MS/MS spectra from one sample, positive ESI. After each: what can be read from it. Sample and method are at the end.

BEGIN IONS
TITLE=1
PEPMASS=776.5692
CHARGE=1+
184.0734 511 C5H15NO4P+
604.5345 49
651.5220 51
776.5592 999 C45H79NO7P+ precursor
END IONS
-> Ion formula probably C45H79NO7P+. Observed at 358 s.

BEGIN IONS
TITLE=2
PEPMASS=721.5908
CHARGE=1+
184.0732 999 C5H15NO4P+
185.0732 30
578.5179 109
721.5844 555 C39H82N2O7P+ precursor
END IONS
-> C39H82N2O7P+; most likely C39H81N2O7P as [M+H]+. No structure assigned. (p = 0.84). Observed at 359 s.

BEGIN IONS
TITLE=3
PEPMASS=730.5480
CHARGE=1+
104.1054 44
184.0738 491 C5H15NO4P+
490.3012 26
730.5389 999 C40H77NO8P+ precursor
END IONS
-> Ion formula probably C40H77NO8P+. Class: Glycerophospholipids. This scan alone may not settle the call. (p = 0.70). Observed at 359 s.

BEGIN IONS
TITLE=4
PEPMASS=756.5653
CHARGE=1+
86.0943 36
184.0729 743 C5H15NO4P+
756.5543 999 C42H79NO8P+ precursor
END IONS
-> C42H79NO8P+; most likely C42H78NO8P as [M+H]+. No structure assigned. (p = 0.88). Observed at 367 s.

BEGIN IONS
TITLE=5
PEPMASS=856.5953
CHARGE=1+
86.0967 75 C5H12N+
96.0880 19
116.0612 13
131.0879 18
146.9827 51 C2H5NaO4P+
184.0741 43
513.2355 15 C27H39NaO6P+
651.5384 27
673.5171 287
674.5225 37
797.5108 339 C45H75NaO8P+ loss of C3H9N
798.5120 88
856.5845 999 C48H84NNaO8P+ precursor
END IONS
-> C48H84NNaO8P+; most likely C48H84NO8P as [M+Na]+. No structure assigned. Class: Glycerophospholipids. (p = 0.84). Observed at 385 s.

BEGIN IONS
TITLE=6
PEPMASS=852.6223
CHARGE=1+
104.1087 77
184.0725 999 C5H15NO4P+
END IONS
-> Tentatively the lipid PC 40:5;O (C48H86NO9P, [M+H]+). This scan alone may not settle the call. (p = 0.68). Observed at 377 s.

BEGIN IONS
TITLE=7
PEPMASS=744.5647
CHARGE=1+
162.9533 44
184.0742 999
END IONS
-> C41H79NO8P+; most likely C41H78NO8P as [M+H]+. No structure assigned. This scan alone may not settle the call. (p = 0.80). Observed at 364 s.

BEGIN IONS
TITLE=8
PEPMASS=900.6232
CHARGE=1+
86.0944 12
104.1062 30 C5H14NO+
124.9952 27
184.0731 301 C5H15NO4P+
722.5295 14
900.6099 999 C52H87NO9P+ precursor
END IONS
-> Ion formula probably C52H87NO9P+. (p = 0.71). Observed at 370 s.

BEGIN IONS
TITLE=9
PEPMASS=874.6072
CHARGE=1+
60.0812 14
86.0976 15
184.0746 385 C12H10NO+
185.0745 14
874.5946 999 C50H85NO9P+ precursor
END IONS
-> Probably PC 42:8;O, C50H84NO9P, as [M+H]+. (p = 0.83). Observed at 362 s.

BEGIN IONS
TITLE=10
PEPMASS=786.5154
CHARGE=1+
164.0086 207 C2H8NNaO4P+
184.0739 999
185.0768 248
186.0790 170
623.4987 53
645.4864 161
646.4949 38
743.4633 101 C41H69NaO8P+ loss of C2H5N
744.4634 55
786.5039 347 C43H74NNaO8P+ precursor
END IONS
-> Ion formula probably C43H74NNaO8P+. (p = 0.66). Observed at 374 s.

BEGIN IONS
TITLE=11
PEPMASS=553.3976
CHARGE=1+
263.1978 112 C15H28NaO2+
313.1812 999
314.1841 113
END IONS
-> C30H58NaO5S+; most likely C30H58O5S as [M+Na]+. No structure assigned. (p = 0.71). Observed at 350 s.
Chance of each structure for C30H58O5S [M+Na]+: Didodecyl 3,3'-sulphinylbispropionate, CCCCCCCCCCCCOC(=O)CC[S+]([O-])CCC(=O)OCCCCCCCCCCCC: 37%; other: 63%

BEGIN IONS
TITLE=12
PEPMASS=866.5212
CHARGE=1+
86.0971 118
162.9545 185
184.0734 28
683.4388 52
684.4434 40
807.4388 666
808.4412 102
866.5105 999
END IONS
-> Losses from the precursor: C3H9N to 807.4388. Fragments with one fitting formula: 86.0971 C5H12N+. Formula: undetermined. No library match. Observed at 341 s.

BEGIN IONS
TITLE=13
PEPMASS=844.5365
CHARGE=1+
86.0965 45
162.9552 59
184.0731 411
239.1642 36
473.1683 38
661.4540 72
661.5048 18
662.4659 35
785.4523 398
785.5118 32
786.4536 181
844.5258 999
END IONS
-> Losses from the precursor: C3H9N to 785.4523. Fragments with one fitting formula: 86.0965 C5H12N+. Formula: undetermined. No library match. Observed at 363 s.

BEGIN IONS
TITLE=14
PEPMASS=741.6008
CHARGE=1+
184.0737 999 C5H15NO4P+
185.0759 40
600.5060 116
601.5177 125
741.5901 38 C42H82N2O6P+ precursor
END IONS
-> C42H82N2O6P+; most likely C42H81N2O6P as [M+H]+. No structure assigned. (p = 0.78). Observed at 379 s.

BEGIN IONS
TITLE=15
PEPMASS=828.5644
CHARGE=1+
86.0966 166 C5H12N+
146.9824 54 C2H5NaO4P+
623.5014 29
645.4870 290
646.4896 68
769.4781 353 C43H71NaO8P+ loss of C3H9N
770.4827 94
828.5524 999 C46H80NNaO8P+ precursor
END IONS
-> C46H80NNaO8P+; most likely C46H80NO8P as [M+Na]+. No structure assigned. (p = 0.88). Observed at 366 s.

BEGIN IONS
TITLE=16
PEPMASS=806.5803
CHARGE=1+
184.0741 314 C5H15NO4P+
806.5719 999 C46H81NO8P+ precursor
END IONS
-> C46H81NO8P+; most likely C46H80NO8P as [M+H]+. No structure assigned. (p = 0.88). Observed at 370 s.

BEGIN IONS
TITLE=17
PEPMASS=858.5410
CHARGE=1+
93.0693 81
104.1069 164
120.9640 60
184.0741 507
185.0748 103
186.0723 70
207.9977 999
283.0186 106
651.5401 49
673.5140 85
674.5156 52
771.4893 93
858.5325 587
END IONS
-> Fragments with one fitting formula: 104.1069 C5H14NO+, 93.0693 C7H9+. Formula: undetermined. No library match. Observed at 348 s.

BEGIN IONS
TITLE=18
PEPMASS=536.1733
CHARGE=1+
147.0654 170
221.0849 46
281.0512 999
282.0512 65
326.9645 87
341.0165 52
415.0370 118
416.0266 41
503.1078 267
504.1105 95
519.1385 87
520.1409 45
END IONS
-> Likely siloxane background ion. (p = 0.95). Observed at 373 s.

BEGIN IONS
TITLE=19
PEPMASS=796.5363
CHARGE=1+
86.0965 195 C5H12N+
162.9566 45
184.0732 186
186.0774 31
337.2743 73 C21H37O3+
737.4497 740 C39H71KO8P+ loss of C3H9N
738.4535 140
796.5249 999 C42H80KNO8P+ precursor
END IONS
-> Ion formula probably C42H80KNO8P+. (p = 0.50). Observed at 374 s.

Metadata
Mass spectrometer: 6560 Q-TOF LC/MS
Study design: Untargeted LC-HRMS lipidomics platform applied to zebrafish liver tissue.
Run details: run type: pooled QC
Title: Lipidomics of zebrafish liver tissues
Keywords: lipidomics
